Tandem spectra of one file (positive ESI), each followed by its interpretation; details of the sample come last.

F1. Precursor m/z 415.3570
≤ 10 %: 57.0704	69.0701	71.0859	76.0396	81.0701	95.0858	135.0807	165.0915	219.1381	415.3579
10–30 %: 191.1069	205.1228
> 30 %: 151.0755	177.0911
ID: Tentative composition C28H47O2+. Confidence 0.58. Retention 7.6 min.
Candidates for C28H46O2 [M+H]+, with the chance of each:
dehydro-gamma-tocopherol, Cc1c(O)cc2c(c1C)OC(C)(CCCC(C)CCCC(C)CCCC(C)C)C=C2, p=0.08
CC(=CCCC(C)CCCC1(C)CCc2c(C)c(O)cc(C)c2O1)CCCC(C)C, p=0.06
not listed, p=0.86

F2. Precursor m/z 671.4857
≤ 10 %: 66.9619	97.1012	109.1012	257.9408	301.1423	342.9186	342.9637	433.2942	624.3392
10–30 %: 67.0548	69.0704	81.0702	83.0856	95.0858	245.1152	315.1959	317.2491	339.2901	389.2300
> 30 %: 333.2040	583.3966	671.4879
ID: Tentative composition C39H68NaO7+. Another ion of the same compound would help confirm this. Confidence 0.61. Retention 7.6 min.

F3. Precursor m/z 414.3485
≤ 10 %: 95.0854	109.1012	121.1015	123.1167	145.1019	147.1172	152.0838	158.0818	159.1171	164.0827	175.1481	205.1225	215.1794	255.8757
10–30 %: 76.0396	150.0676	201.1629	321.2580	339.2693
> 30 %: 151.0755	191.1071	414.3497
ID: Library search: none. No formula scored well. Low-mass fragments fit 159.1171 C12H15+, 151.0755 C9H11O2+, 121.1015 C9H13+, 109.1012 C8H13+, 76.0396 C2H6NO2+. Retention 7.7 min.

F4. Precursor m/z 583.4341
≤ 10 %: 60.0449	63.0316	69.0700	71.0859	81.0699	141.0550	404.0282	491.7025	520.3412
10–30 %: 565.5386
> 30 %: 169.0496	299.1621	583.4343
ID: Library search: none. No formula scored well. Low-mass fragments fit 169.0496 C8H9O4+, 141.0550 C7H9O3+, 81.0699 C6H9+, 71.0859 C5H11+, 60.0449 C2H6NO+. Retention 7.7 min.

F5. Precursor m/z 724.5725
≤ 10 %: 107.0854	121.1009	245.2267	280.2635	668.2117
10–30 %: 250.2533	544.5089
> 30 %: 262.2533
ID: A weak lead: HexCer 36:3;O2, C42H77NO8, [M+H]+. Confidence 0.62. Retention 7.8 min.

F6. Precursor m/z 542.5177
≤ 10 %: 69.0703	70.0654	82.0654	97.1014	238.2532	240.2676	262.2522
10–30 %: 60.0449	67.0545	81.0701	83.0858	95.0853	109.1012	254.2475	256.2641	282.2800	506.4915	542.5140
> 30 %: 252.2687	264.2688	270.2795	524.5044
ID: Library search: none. No formula scored well. Low-mass fragments fit 95.0853 C7H11+, 83.0858 C6H11+, 81.0701 C6H9+, 67.0545 C5H7+, 60.0449 C2H6NO+. Retention 7.9 min.

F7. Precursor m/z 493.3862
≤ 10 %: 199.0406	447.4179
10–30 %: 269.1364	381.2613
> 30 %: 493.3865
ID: Tentative composition C28H54NaO5+. Confidence 0.90. Retention 7.9 min.

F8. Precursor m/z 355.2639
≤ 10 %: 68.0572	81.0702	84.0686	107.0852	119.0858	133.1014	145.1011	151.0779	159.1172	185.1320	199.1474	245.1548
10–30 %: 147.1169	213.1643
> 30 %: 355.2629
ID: Tentative composition C24H35O2+. Confidence 0.66. Retention 10.8 min.

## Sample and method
Source: Homo sapiens
Acquired on: Q Exactive
Sample: clinical group: Staphylococcus aureus device infection; method: C18 reverse phase, positive ESI, Q Exactive; time: day 3; treatment: bacteriophage therapy with antibiotics; material: feces swab; extract: ethanol-water (9:1)
Project: Bacteriophage
